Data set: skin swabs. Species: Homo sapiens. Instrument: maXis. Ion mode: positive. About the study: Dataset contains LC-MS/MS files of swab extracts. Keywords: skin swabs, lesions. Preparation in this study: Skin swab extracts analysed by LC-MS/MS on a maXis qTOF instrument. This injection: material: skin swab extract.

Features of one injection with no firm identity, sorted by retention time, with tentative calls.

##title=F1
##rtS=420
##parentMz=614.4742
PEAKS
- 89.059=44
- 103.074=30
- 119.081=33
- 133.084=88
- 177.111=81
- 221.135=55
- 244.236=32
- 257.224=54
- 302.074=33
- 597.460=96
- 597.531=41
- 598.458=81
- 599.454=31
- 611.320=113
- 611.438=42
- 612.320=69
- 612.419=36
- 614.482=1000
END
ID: By mass alone: 89.059 C4H9O2+. Formula: undetermined. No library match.

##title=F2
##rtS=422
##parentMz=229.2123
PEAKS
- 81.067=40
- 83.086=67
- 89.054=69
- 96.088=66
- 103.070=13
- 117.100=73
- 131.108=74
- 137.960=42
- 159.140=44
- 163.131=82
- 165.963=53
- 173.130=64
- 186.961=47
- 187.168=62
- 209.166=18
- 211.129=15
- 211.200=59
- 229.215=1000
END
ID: Losses from the precursor: H2O to 211.200. Formula: undetermined. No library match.

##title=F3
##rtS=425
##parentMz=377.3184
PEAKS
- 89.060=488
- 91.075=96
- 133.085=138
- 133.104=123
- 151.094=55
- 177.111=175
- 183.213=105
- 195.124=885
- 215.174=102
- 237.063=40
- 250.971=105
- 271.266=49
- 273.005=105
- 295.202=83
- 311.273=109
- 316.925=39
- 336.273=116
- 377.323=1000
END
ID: By mass alone: 91.075 C4H11O2+, 89.060 C4H9O2+. Formula: undetermined. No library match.

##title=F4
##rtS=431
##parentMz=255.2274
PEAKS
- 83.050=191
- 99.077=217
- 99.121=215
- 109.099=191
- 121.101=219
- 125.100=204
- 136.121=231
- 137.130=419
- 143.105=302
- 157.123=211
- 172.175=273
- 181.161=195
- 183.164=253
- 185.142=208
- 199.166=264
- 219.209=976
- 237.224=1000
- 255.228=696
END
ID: Losses from the precursor: C4H8 to 199.166. Formula: undetermined. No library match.

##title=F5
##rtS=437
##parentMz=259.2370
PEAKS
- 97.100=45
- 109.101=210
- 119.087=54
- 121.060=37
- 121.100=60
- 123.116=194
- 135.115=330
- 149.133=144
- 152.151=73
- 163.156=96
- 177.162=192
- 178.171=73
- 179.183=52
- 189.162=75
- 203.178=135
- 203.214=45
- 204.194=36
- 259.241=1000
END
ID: Formula candidates: C14H31N2O2+, score 0.54. If C14H31N2O2+: fragment formulas: 204.194 C11H26NO2+, 189.162 C9H21N2O2+, 177.162 C13H21+, 149.133 C11H17+, 135.115 C10H15+, 123.116 C9H15+, 121.100 C9H13+, 119.087 C9H11+, 109.101 C8H13+, 97.100 C7H13+. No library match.

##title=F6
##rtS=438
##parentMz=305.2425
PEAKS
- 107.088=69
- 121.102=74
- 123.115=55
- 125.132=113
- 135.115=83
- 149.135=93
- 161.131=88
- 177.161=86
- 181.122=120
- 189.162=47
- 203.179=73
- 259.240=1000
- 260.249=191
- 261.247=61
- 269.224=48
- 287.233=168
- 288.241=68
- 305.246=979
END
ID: Losses from the precursor: H2O to 287.233. By mass alone: 125.132 C9H17+. Formula candidates: C15H33N2O4+, score 0.34. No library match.

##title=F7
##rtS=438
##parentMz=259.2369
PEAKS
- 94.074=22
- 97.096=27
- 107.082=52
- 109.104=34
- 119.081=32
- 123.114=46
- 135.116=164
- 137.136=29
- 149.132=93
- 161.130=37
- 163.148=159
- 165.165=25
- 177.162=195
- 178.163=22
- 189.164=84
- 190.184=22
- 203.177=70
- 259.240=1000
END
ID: Formula candidates: C14H31N2O2+, score 0.13. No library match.

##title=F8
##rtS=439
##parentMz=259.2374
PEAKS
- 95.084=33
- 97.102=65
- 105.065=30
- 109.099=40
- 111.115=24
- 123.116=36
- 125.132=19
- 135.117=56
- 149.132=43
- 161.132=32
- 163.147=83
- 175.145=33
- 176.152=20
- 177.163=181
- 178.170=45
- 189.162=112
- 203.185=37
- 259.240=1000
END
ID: By mass alone: 125.132 C9H17+, 111.115 C8H15+, 97.102 C7H13+. Formula candidates: C14H31N2O2+, score 0.11. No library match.

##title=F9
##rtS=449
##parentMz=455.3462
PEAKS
- 89.059=155
- 163.150=293 = C12H19+
- 177.164=351 = C13H21+
- 187.148=197 = C14H19+
- 189.158=208
- 201.164=281 = C15H21+
- 203.179=414 = C15H23+
- 205.160=305 = C14H21O+
- 221.191=171 = C15H25O+
- 247.166=741 = C16H23O2+
- 329.254=187
- 391.333=316 = C29H43+
- 409.345=651 = C29H45O+
- 410.340=226
- 435.363=169
- 437.341=1000 = C30H45O2+
- 438.347=469
- 455.351=907 = C30H47O3+ precursor
END
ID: Composition C30H47O3+; not identified further. This scan alone may not settle the call.

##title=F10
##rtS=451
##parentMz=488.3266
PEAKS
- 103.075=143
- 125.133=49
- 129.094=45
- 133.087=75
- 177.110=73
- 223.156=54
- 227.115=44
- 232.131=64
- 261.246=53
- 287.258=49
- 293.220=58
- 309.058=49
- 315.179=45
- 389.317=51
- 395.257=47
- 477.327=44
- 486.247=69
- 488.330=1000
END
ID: By mass alone: 125.133 C9H17+. Formula: undetermined. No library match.

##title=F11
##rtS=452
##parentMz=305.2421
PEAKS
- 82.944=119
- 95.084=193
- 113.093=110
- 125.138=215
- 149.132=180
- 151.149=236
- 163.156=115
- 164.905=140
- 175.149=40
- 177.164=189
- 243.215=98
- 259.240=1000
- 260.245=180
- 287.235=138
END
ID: Formula candidates: C15H33N2O4+, score 0.83. The first would be C15H32N2O4 as [M+H]+. If C15H33N2O4+: peaks explained: 287.235 C15H31N2O3+, 259.240 C14H31N2O2+, 177.164 C13H21+, 151.149 C11H19+, 149.132 C11H17+, 95.084 C7H11+. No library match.

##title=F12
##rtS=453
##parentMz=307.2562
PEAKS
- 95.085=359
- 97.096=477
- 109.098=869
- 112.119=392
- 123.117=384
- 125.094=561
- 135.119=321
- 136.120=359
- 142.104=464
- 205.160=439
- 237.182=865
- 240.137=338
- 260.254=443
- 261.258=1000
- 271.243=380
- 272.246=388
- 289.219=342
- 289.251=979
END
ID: Ion formula probably C20H33O2+. What was isolated is the M+2 isotope of that ion.

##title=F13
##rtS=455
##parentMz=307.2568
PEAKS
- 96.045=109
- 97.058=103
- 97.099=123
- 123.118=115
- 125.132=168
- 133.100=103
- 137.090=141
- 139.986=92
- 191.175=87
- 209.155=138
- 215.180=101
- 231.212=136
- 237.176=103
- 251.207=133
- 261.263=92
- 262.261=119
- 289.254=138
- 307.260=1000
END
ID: Ion formula probably C20H33O2+. What was isolated is the M+2 isotope of that ion.

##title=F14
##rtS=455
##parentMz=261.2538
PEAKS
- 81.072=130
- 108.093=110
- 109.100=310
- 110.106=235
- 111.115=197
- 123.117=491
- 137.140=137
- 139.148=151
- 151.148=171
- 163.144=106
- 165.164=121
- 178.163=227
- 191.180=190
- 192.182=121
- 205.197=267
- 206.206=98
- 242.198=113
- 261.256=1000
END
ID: By mass alone: 139.148 C10H19+, 111.115 C8H15+. Formula: undetermined. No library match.

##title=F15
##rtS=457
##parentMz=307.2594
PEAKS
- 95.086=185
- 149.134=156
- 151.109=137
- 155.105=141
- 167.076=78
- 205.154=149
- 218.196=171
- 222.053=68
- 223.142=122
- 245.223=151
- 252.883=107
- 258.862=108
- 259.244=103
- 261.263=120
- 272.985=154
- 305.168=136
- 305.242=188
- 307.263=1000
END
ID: Ion formula probably C20H35O2+. This scan alone may not settle the call.
